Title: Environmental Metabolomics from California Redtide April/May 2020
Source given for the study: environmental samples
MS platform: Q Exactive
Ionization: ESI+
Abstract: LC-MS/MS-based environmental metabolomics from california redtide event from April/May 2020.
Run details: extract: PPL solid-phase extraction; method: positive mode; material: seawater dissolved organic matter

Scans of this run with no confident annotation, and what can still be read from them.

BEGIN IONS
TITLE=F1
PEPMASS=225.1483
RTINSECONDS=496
105.0701 10 C8H9+
109.1014 100 C8H13+
119.0856 12 C9H11+
129.0101 9
143.0257 88
147.0803 19 C10H11O+ loss of C3H10O2
147.1166 29 C11H15+ loss of C2H6O3
156.0932 20 C12H12+•
165.0464 20
169.0413 32
171.1166 55 C13H15+ loss of 3 H2O
189.1272 43 C13H17O+ loss of 2 H2O
193.1221 9 C12H17O2+ loss of CH4O
207.0933 25
END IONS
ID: C13H21O3+; most likely C13H20O3 as [M+H]+. No structure assigned. This scan alone may not settle the call. Estimated probability 0.90.

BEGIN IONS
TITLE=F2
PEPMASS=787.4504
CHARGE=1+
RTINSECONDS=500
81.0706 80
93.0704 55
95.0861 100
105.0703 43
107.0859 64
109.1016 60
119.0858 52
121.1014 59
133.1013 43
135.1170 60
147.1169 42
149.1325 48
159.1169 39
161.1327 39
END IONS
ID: By mass alone: 161.1327 C12H17+, 159.1169 C12H15+, 149.1325 C11H17+, 147.1169 C11H15+, 135.1170 C10H15+, 119.0858 C9H11+, 109.1016 C8H13+, 107.0859 C8H11+, 105.0703 C8H9+, 95.0861 C7H11+, 93.0704 C7H9+.

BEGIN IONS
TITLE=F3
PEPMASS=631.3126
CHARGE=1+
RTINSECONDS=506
122.0603 39 C7H8NO+
138.0914 43 C8H12NO+
146.0602 9 C9H8NO+
148.0757 19 C9H10NO+
194.0813 100 C10H12NO3+
257.1286 9 C15H17N2O2+
259.1442 27 C15H19N2O2+
264.0866 13 C13H14NO5+
285.1234 22 C16H17N2O3+
339.1340 79 C19H19N2O4+
341.1495 9 C19H21N2O4+
371.1604 20 C20H23N2O5+
398.2076 26 C22H28N3O4+
599.2867 33 C34H39N4O6+ loss of CH4O
END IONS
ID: C35H43N4O7+; most likely C35H42N4O7 as [M+H]+. No structure assigned. Class: Tetrapyrroles and derivatives. Estimated probability 0.86.

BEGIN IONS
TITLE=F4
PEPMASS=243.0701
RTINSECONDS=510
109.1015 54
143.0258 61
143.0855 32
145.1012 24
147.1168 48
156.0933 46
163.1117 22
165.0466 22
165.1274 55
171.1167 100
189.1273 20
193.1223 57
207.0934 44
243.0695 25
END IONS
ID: Precursor loses HCl to 207.0934. By mass alone: 163.1117 C11H15O+, 147.1168 C11H15+, 109.1015 C8H13+.

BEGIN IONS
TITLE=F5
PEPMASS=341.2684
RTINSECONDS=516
79.0549 36 C6H7+
81.0705 100 C6H9+
85.0654 28 C5H9O+
93.0704 47 C7H9+
95.0860 69 C7H11+
99.0809 42 C6H11O+
105.0703 27 C8H9+
107.0859 43 C8H11+
109.1015 30 C8H13+
119.0858 29 C9H11+
121.1014 42
133.1013 29
135.1169 26 C10H15+
263.0833 25
END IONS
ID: C20H37O4+; most likely C20H36O4 as [M+H]+. No structure assigned. Estimated probability 0.86.

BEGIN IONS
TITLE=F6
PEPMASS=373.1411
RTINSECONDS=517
115.0757 30 C6H11O2+
143.0703 33 C7H11O3+
179.0259 25 C10H8ClO+
213.0314 15 C10H10ClO3+
213.0911 11
221.0726 9 C13H14ClO+
227.1067 16 C15H15O2+
235.0885 39 C14H16ClO+
245.1166 10 C15H17O3+
249.0677 37
263.0833 100 C15H16ClO2+
281.0938 18 C15H18ClO3+ loss of C3H8O3
291.0782 35 C16H16ClO3+ loss of C2H10O3
295.1091 10 C16H20ClO3+ loss of C2H6O3
END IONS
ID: Best ion formula, uncertain: C18H26ClO6+. Estimated probability 0.65.

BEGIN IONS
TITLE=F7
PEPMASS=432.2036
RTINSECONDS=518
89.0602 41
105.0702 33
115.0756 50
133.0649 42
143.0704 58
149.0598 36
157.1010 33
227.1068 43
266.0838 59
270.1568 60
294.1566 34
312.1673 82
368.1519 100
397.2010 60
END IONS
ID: By mass alone: 157.1010 C12H13+, 143.0704 C7H11O3+, 115.0756 C6H11O2+, 105.0702 C8H9+, 89.0602 C4H9O2+.

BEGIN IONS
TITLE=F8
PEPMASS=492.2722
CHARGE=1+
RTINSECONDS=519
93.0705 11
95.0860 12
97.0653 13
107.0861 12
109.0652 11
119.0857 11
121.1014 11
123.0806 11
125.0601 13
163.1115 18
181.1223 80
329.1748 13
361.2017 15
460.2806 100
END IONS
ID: By mass alone: 125.0601 C7H9O2+, 119.0857 C9H11+, 109.0652 C7H9O+, 107.0861 C8H11+, 97.0653 C6H9O+, 95.0860 C7H11+, 93.0705 C7H9+.

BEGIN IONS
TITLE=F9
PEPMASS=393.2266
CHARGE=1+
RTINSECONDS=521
115.0756 14 C6H11O2+
143.0704 14 C7H11O3+
149.0597 13 C9H9O2+
191.0703 11 C11H11O3+
231.1014 10 C14H15O3+
265.1591 8 C19H21O+
269.1534 32
273.1119 16
283.1687 13 C19H23O2+
287.1638 35 C18H23O3+
311.1639 32 C20H23O3+ loss of C2H10O3
329.1746 100 C20H25O4+ loss of C2H8O2
361.2009 62 C21H29O5+ loss of CH4O
393.2207 16
END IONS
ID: C22H33O6+; most likely C22H32O6 as [M+H]+. No structure assigned. Estimated probability 0.80.

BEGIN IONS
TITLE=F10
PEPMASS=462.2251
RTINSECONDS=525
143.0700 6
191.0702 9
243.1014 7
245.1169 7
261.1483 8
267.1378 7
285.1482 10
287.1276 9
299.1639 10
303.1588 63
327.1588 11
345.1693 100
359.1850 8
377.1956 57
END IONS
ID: Ranked ion formulas (unconfirmed): C21H37NO8P+, score 0.63. If right, neutral C21H36NO8P, [M+H]+. Assuming C21H37NO8P+: fragments: 359.1850 C21H27O5+, 345.1693 C20H25O5+, 327.1588 C20H23O4+, 303.1588 C18H23O4+, 299.1639 C19H23O3+, 285.1482 C18H21O3+, 267.1378 C18H19O2+, 261.1483 C16H21O3+, 245.1169 C15H17O3+, 243.1014 C15H15O3+, 191.0702 C11H11O3+, 143.0700 C7H11O3+.

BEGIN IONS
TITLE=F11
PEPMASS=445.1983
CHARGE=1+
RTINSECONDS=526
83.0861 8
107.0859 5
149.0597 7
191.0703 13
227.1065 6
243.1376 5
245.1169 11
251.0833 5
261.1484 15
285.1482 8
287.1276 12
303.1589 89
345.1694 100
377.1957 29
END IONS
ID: Ranked ion formulas (unconfirmed): C21H34O8P+, score 0.75; C26H30NaO5+, score 0.09. If right, neutral C21H33O8P, [M+H]+. Assuming C21H34O8P+: fragment formulas: 345.1694 C20H25O5+, 303.1589 C18H23O4+, 285.1482 C18H21O3+, 261.1484 C16H21O3+, 251.0833 C13H16O3P+, 245.1169 C15H17O3+, 243.1376 C16H19O2+, 227.1065 C15H15O2+, 191.0703 C11H11O3+, 149.0597 C9H9O2+, 107.0859 C8H11+, 83.0861 C6H11+.

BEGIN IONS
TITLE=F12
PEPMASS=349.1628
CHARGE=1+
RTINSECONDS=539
81.0705 6 C6H9+
93.0704 5 C7H9+
95.0861 7 C7H11+
107.0859 9 C8H11+
109.0652 6 C7H9O+
109.1015 5 C8H13+
119.0858 7 C9H11+
121.1015 9
123.0807 10
135.0806 5 C9H11O+
149.0962 6 C10H13O+
289.1425 6 C15H22NaO4+ loss of C2H4O2
331.1899 6
349.1624 100 C17H26NaO6+ precursor
END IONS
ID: C17H26NaO6+; most likely C17H26O6 as [M+Na]+. No structure assigned. This ion alone may not settle the call. Estimated probability 0.83.

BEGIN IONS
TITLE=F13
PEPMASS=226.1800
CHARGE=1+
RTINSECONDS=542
81.0705 31 C6H9+
83.0861 24 C6H11+
93.0704 16 C7H9+
95.0860 27 C7H11+
97.1016 16 C7H13+
107.0859 24 C8H11+
121.1014 21
134.1046 23
162.1360 18
163.1481 37 C12H19+ loss of CH5NO2
175.1073 29
180.1747 82 C12H22N+ loss of CH2O2
190.1308 76
226.1801 100 C13H24NO2+ precursor
END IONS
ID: C13H24NO2+; most likely C13H23NO2 as [M+H]+. No structure assigned. Estimated probability 0.71.

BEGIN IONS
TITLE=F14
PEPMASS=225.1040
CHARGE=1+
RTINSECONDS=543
81.0705 10 C6H9+
109.1014 13 C8H13+
119.0857 26 C9H11+
121.1013 10
123.1170 12 C9H15+
133.1012 40
147.0804 17 C10H11O+ loss of C3H7Cl
147.1168 18 C11H15+ loss of C2H3ClO
149.0961 21 C10H13O+ loss of C3H5Cl
161.1324 25 C12H17+ loss of CHClO
171.1168 12 C13H15+ loss of H3ClO
174.1039 42
175.1117 15 C12H15O+ loss of CH3Cl
189.1273 100 C13H17O+ loss of HCl
END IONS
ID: Best ion formula, uncertain: C13H18ClO+. Estimated probability 0.64.

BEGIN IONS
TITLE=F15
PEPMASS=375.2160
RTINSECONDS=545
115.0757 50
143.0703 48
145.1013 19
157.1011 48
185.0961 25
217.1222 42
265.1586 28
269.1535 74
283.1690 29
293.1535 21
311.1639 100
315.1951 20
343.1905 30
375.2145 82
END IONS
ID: Ranked ion formulas (unconfirmed): C22H31O5+, score 0.87. Assuming C22H31O5+: main product ions: 343.1905 C21H27O4+, 315.1951 C20H27O3+, 311.1639 C20H23O3+, 293.1535 C20H21O2+, 283.1690 C19H23O2+, 269.1535 C18H21O2+, 265.1586 C19H21O+, 217.1222 C14H17O2+, 185.0961 C13H13O+, 157.1011 C12H13+, 143.0703 C7H11O3+, 115.0757 C6H11O2+. Precursor loses CH4O to 343.1905, C2H4O2 to 315.1951.

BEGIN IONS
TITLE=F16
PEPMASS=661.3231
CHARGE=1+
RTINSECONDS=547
95.0860 5 C7H11+
162.1278 7 C11H16N+
192.1383 54 C12H18NO+
389.1713 4 C20H25N2O6+
406.1764 4
490.2338 6 C28H32N3O5+
508.2444 100 C28H34N3O6+
629.2969 18 C35H41N4O7+ loss of CH4O
661.3235 77 C36H45N4O8+ precursor
END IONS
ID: Best ion formula, uncertain: C36H45N4O8+. Estimated probability 0.51.

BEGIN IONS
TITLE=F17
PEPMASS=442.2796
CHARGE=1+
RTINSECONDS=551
115.0756 37 C6H11O2+
143.0703 54 C7H11O3+
157.1012 29 C12H13+
217.1223 40 C14H17O2+
265.1588 26
269.1536 43
283.1689 24
293.1536 22
311.1639 100 C20H23O3+
315.1949 25
338.1517 41
343.1904 62 C21H27O4+ loss of C2H13NO3
356.1621 85
410.1726 31
END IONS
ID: C23H40NO7+; most likely C23H36O7 as [M+NH4]+. No structure assigned. Estimated probability 0.80.

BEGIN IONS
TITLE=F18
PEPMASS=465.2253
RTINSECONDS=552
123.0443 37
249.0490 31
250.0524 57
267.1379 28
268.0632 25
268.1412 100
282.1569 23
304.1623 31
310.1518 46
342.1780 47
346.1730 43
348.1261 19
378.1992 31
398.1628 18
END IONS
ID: By mass alone: 123.0443 C7H7O2+.

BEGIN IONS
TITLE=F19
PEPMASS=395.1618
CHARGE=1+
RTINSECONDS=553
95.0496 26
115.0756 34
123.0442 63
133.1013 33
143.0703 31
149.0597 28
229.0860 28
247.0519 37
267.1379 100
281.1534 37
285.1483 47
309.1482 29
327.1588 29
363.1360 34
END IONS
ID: Reads as calcium adduct ion (CaC18H29NO6+). Estimated probability 0.57.

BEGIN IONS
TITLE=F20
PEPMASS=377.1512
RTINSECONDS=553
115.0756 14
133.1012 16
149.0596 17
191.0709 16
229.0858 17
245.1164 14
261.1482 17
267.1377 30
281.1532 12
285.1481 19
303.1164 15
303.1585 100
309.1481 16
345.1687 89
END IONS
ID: Reads as calcium adduct ion (CaC18H27NO5+). Estimated probability 0.61.

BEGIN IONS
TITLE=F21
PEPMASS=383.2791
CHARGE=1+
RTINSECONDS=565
79.0549 47 C6H7+
81.0705 100 C6H9+
91.0547 33 C7H7+
93.0704 64 C7H9+
95.0860 82 C7H11+
105.0702 40 C8H9+
107.0859 54 C8H11+
109.1015 32 C8H13+
119.0858 35 C9H11+
121.1014 43
131.0856 33 C10H11+
133.1013 34
145.1012 34
149.1325 42 C11H17+
END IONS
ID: C22H39O5+; most likely C22H38O5 as [M+H]+. No structure assigned. Class: Fatty Acyls. Estimated probability 0.84.

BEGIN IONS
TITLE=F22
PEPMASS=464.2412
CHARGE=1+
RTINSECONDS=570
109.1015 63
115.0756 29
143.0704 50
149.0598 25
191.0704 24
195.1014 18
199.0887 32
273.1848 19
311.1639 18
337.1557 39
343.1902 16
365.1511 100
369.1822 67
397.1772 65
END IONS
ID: Ranked ion formulas (unconfirmed): C21H39NO8P+, score 0.30. By mass alone: 143.0704 C7H11O3+, 115.0756 C6H11O2+, 109.1015 C8H13+.

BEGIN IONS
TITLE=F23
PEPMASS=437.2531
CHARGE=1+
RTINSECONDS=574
81.0704 4 C6H9+
83.0497 4 C5H7O+
109.0651 8 C7H9O+
121.1014 5
123.0806 4
125.0599 20 C7H9O2+
145.1012 4
157.1012 4
163.1117 34 C11H15O+
175.0754 4 C11H11O2+
181.1223 100 C11H17O2+
217.0863 3
217.1220 4 C14H17O2+
387.2168 6 C23H31O5+ loss of CH6O2
END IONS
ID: C24H37O7+; most likely C24H36O7 as [M+H]+. No structure assigned. Estimated probability 0.72.

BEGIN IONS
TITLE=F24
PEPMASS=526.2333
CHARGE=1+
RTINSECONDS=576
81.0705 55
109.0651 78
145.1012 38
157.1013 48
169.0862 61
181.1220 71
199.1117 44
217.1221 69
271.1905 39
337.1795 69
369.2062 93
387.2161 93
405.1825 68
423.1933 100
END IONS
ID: Ranked ion formulas (unconfirmed): C31H32N3O5+, score 0.39. By mass alone: 169.0862 C9H13O3+, 157.1013 C12H13+, 109.0651 C7H9O+.

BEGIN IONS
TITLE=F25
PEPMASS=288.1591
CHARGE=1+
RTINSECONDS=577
106.0865 17 C4H12NO2+
133.1013 15
175.1481 72 C13H19+
193.1587 100
213.1147 33 C14H15NO+•
214.1225 50 C14H16NO+ loss of C3H6O2
221.1535 86 C14H21O2+ loss of C3HNO
238.1225 16 C16H16NO+ loss of CH6O2
239.1639 17
241.1095 31 C15H15NO2+•
256.1330 49 C16H18NO2+ loss of CH4O
257.1745 83
271.1901 20
288.1593 56 C17H22NO3+ precursor
END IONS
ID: C17H22NO3+; most likely C17H21NO3 as [M+H]+. No structure assigned. Estimated probability 0.83.

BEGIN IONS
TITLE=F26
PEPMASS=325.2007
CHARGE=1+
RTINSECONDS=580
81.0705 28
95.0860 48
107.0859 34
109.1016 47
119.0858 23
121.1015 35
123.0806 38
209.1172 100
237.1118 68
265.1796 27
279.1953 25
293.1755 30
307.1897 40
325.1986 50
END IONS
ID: Precursor loses H2O to 307.1897, CH4O to 293.1755, CH2O2 to 279.1953, C2H4O2 to 265.1796. By mass alone: 119.0858 C9H11+, 109.1016 C8H13+, 107.0859 C8H11+, 95.0860 C7H11+, 81.0705 C6H9+.

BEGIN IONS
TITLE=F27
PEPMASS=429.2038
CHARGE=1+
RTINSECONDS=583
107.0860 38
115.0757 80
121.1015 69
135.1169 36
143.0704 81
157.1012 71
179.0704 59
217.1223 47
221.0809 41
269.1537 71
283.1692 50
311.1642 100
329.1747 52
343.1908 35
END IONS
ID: Ranked ion formulas (unconfirmed): C21H34O7P+, score 0.77. If right, neutral C21H33O7P, [M+H]+. Assuming C21H34O7P+: fragment formulas: 343.1908 C21H27O4+, 329.1747 C20H25O4+, 311.1642 C20H23O3+, 283.1692 C19H23O2+, 269.1537 C18H21O2+, 221.0809 C12H13O4+, 217.1223 C14H17O2+, 179.0704 C10H11O3+, 157.1012 C12H13+, 143.0704 C7H11O3+, 135.1169 C10H15+, 115.0757 C6H11O2+, 107.0860 C8H11+.

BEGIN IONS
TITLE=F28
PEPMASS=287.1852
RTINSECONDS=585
83.0497 27 C5H7O+
95.0860 22 C7H11+
109.1015 23 C8H13+
115.0757 100 C6H11O2+
133.1013 27
159.1168 50 C12H15+
177.1274 55 C12H17O+
195.1380 59 C12H19O2+ loss of C3H8O3
196.1414 72
197.1172 25 C11H17O3+ loss of C4H10O2
205.1223 25 C13H17O2+ loss of C2H10O3
237.1484 71 C14H21O3+ loss of CH6O2
255.1583 28
270.1781 72
END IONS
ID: C15H27O5+; most likely C15H26O5 as [M+H]+. No structure assigned. Estimated probability 0.85.

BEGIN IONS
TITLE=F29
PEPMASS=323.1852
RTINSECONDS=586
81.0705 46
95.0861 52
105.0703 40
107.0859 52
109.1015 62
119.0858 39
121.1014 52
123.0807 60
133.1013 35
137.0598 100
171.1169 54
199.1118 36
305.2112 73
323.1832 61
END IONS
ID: By mass alone: 171.1169 C13H15+, 137.0598 C8H9O2+, 119.0858 C9H11+, 109.1015 C8H13+, 107.0859 C8H11+, 105.0703 C8H9+, 95.0861 C7H11+.
